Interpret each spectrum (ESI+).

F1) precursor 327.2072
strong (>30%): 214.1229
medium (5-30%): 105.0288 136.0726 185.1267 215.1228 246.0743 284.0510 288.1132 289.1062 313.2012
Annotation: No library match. Ranked ion formulas (unconfirmed): C20H27N2O2+ (29% of fragment height). Observed at 260 s.

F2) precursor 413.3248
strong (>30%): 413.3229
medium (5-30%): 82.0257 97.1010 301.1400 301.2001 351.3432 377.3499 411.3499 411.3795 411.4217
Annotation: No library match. Formula: undetermined. Mass differences fit HCl to 377.3499. Small ions: 97.1010 C7H13+. Observed at 452 s.

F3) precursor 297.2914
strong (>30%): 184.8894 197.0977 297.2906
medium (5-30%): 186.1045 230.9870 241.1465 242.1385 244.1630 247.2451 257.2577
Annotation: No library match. Formula: undetermined. Observed at 594 s.

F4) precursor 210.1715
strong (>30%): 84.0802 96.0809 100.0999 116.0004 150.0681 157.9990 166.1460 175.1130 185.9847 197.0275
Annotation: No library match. Formula: undetermined. Observed at 289 s.

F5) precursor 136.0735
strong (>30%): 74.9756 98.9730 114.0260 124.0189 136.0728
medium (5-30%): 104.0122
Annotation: Best ion formula, uncertain: C6H11NNaO+. This ion alone may not settle the call. Much of the strong signal is not assigned to this ion. Observed at 136 s.

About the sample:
Acquired on: maXis
Method: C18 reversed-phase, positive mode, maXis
Run type: blank
Project: Skin of the Hadza - C18-LC-MS/MS Positive Polarity
Keywords: food, honey, plants, environment
Accession: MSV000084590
